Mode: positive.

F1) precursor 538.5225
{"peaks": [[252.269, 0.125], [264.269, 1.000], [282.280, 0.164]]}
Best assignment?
Probably Cer 34:1;O2, C34H67NO3, as [M+H]+. Estimated probability 0.77. The spectrum may be mixed. RT = 11.3 min Collision energy 27.5.
Fragment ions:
- 282.280 C18H36NO+
- 264.269 C18H34N+
- 252.269 C17H34N+

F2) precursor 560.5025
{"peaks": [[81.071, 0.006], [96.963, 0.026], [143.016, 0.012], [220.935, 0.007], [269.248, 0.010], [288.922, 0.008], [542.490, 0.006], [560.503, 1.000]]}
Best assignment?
Ion formula C34H67NNaO3+; adduct and structure open. Another ion of the same compound would help confirm this. The spectrum may be mixed. RT = 11.4 min Collision energy 27.5.

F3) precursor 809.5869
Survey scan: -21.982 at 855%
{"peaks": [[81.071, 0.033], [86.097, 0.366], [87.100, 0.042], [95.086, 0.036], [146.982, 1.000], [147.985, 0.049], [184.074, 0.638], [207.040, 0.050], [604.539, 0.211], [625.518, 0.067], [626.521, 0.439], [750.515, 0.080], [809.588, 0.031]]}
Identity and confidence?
Tentatively the lipid PC 36:2 (C44H84NO8P, [M+Na]+). What was isolated is the M+1 isotope of that ion. Estimated probability 0.65. RT = 11.4 min Collision energy 27.5.

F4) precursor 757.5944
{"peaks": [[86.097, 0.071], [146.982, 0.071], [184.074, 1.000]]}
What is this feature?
Tentative composition C43H83NO7P+. The spectrum may be mixed. RT = 11.5 min Collision energy 27.5.

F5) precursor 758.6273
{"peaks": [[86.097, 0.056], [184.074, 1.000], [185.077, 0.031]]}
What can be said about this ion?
Lipid SM 38:2;O2 (C43H85N2O6P, [M+H]+); chains and positions are not fixed. What was isolated is the M+1 isotope of that ion. Estimated probability 0.93. The spectrum may be mixed. RT = 11.5 min Collision energy 27.5.

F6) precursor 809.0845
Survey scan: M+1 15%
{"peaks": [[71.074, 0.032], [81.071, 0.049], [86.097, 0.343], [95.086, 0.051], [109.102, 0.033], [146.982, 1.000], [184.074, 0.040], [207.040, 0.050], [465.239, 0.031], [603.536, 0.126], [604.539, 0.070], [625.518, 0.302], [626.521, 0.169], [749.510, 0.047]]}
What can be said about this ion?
Fragments with one fitting formula: 95.086 C7H11+, 86.097 C5H12N+. RT = 11.5 min Collision energy 27.5.

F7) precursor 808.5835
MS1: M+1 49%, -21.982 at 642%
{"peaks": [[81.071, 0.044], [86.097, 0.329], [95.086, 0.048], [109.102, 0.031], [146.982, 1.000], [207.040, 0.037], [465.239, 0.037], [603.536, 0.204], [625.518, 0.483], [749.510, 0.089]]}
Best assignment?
Tentative composition C44H84NNaO8P+. Class: Glycerophospholipids. Estimated probability 0.77. RT = 11.5 min Collision energy 27.5.
Fragment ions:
- 749.510 C41H75NaO8P+ loss of C3H9N
- 146.982 C2H5NaO4P+
- 95.086 C7H11+
- 86.097 C5H12N+
- 81.071 C6H9+

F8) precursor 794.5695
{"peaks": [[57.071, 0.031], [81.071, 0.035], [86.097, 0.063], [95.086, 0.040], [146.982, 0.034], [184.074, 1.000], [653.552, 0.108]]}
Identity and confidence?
Fragments with one fitting formula: 86.097 C5H12N+. The spectrum may be mixed. RT = 11.6 min Collision energy 27.5.

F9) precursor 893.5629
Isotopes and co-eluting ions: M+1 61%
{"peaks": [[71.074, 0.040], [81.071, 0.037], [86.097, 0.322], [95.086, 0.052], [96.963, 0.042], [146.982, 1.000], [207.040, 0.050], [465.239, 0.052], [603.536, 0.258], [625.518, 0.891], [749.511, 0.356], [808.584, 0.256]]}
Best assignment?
Fragments with one fitting formula: 95.086 C7H11+, 86.097 C5H12N+. Often a marker: 86.097 (leucine or isoleucine immonium); isomers are possible. RT = 11.6 min Collision energy 27.5.

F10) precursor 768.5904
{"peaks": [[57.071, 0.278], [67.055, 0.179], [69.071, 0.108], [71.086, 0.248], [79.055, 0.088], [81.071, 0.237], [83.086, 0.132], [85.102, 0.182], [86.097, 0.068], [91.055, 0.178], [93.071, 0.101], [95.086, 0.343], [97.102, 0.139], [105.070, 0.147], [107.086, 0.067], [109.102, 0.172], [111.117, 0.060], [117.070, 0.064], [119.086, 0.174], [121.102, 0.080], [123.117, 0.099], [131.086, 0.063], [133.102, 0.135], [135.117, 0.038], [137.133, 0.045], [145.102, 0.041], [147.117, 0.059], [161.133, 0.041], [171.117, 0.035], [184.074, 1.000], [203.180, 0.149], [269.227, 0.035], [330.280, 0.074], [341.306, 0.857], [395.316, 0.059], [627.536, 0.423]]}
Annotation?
Tentative composition C44H83NO7P+. Class: Glycerophospholipids. This scan alone may not settle the call. Estimated probability 0.83. The spectrum may be mixed. RT = 11.6 min Collision energy 27.5.
Fragment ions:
- 627.536 C41H71O4+
- 395.316 C24H43O4+
- 341.306 C21H41O3+
- 330.280 C22H36NO+
- 203.180 C15H23+
- 184.074 C5H15NO4P+
- 161.133 C12H17+
- 147.117 C11H15+
- 145.102 C11H13+
- 137.133 C10H17+
- 133.102 C10H13+
- 131.086 C10H11+
- 123.117 C9H15+
- 121.102 C9H13+
- 119.086 C9H11+
- 117.070 C9H9+
- 111.117 C8H15+
- 109.102 C8H13+
- 107.086 C8H11+
- 105.070 C8H9+
- 97.102 C7H13+
- 95.086 C7H11+
- 93.071 C7H9+
- 91.055 C7H7+
- 86.097 C5H12N+
- 85.102 C6H13+
- 83.086 C6H11+
- 81.071 C6H9+
- 79.055 C6H7+
- 71.086 C5H11+
- 69.071 C5H9+
- 67.055 C5H7+
- 57.071 C4H9+

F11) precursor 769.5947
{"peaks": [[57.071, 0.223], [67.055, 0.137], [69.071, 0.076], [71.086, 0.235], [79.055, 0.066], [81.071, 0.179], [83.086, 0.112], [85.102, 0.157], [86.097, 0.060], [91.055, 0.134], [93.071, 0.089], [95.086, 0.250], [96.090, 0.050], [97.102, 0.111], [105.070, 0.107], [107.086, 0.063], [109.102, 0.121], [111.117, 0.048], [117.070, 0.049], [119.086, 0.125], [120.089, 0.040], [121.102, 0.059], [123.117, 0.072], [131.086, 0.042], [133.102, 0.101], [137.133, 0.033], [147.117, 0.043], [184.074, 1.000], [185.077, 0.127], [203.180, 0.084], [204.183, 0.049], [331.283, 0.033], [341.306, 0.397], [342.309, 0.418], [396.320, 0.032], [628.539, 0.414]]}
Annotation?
Probably PC O-36:4, C44H82NO7P, as [M+H]+. What was isolated is the M+1 isotope of that ion. Estimated probability 0.79. The spectrum may be mixed. RT = 11.6 min Collision energy 27.5.

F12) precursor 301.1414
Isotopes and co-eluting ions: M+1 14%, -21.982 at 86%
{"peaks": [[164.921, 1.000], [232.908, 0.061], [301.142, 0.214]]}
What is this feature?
Ion formula C16H22NaO4+; adduct and structure open. Another ion of the same compound would help confirm this. Much of the strong signal is not assigned to this ion. RT = 11.6 min Collision energy 27.5.

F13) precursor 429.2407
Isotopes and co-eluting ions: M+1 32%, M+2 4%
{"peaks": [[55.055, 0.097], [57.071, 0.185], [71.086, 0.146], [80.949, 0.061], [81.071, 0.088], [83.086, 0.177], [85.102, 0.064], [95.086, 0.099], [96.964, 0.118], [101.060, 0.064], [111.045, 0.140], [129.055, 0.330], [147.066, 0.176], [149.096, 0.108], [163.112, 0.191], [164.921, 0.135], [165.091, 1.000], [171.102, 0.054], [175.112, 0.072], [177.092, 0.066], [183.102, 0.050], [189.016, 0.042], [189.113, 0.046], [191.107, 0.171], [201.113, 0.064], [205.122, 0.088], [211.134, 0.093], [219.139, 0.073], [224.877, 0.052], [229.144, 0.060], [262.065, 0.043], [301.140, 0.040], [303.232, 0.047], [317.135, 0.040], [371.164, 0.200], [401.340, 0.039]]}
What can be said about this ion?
Tentatively 9'-Carboxy-alpha-chromanol, Cc1c(C)c2c(c(C)c1O)CCC(C)(CCCC(C)CCCC(C)C(=O)O)O2 (C24H38O4, [M+K]+). This scan alone may not settle the call. Estimated probability 0.56. RT = 11.7 min Collision energy 27.5.
Fragment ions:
- 371.164 C20H28KO4+ loss of C4H10
- 303.232 C20H31O2+
- 229.144 C12H21O4+
- 219.139 C14H19O2+
- 211.134 C12H19O3+
- 205.122 C13H17O2+
- 201.113 C10H17O4+
- 191.107 C12H15O2+
- 189.113 C9H17O4+
- 183.102 C10H15O3+
- 177.092 C11H13O2+
- 175.112 C12H15O+
- 171.102 C9H15O3+
- 165.091 C10H13O2+
- 163.112 C11H15O+
- 149.096 C10H13O+
- 147.066 C6H11O4+
- 129.055 C6H9O3+
- 111.045 C6H7O2+
- 101.060 C5H9O2+
- 95.086 C7H11+
- 85.102 C6H13+
- 83.086 C6H11+
- 81.071 C6H9+
- 71.086 C5H11+
- 57.071 C4H9+
- 55.055 C4H7+
Possible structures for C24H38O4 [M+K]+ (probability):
- 9'-Carboxy-alpha-chromanol, Cc1c(C)c2c(c(C)c1O)CCC(C)(CCCC(C)CCCC(C)C(=O)O)O2, p=56%
- not listed, p=44%

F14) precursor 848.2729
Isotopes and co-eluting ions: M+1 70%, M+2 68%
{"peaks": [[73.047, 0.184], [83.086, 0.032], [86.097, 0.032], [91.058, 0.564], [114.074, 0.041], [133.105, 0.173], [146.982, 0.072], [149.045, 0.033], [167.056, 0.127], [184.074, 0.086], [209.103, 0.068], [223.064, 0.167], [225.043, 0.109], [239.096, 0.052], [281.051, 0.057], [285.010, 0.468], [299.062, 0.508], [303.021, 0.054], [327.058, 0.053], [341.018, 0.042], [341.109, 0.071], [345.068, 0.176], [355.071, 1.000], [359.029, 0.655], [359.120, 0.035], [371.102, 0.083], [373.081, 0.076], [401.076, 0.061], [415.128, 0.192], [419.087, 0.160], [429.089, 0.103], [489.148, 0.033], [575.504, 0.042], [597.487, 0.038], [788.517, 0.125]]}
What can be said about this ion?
Likely siloxane background ion. Estimated probability 0.95. RT = 11.8 min Collision energy 27.5.

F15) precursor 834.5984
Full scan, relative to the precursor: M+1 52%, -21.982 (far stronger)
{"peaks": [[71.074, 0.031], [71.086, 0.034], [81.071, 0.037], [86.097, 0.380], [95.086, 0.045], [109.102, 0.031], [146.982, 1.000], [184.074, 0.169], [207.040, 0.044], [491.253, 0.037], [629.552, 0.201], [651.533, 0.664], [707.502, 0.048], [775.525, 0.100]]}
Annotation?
Likely formula C46H86NO8P ([M+Na]+, ion C46H86NNaO8P+). Class: Glycerophospholipids. Estimated probability 0.82. RT = 11.8 min Collision energy 27.5.
Fragment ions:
- 775.525 C43H77NaO8P+ loss of C3H9N
- 207.040 C5H13NaO5P+
- 146.982 C2H5NaO4P+
- 95.086 C7H11+
- 86.097 C5H12N+

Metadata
Sample origin: Homo sapiens
Instrument: Thermo Q Exactive Orbitrap
Extract: acetonitrile phase (polar lipids)
Material: adipose tissue
Clinical group: healthy
Sample: chromatography: Reversed phase; Thermo Accucore C18 (150 x 2.1mm,2.6um); sample source: Abdominal WAT; extraction phase: ACN
Project: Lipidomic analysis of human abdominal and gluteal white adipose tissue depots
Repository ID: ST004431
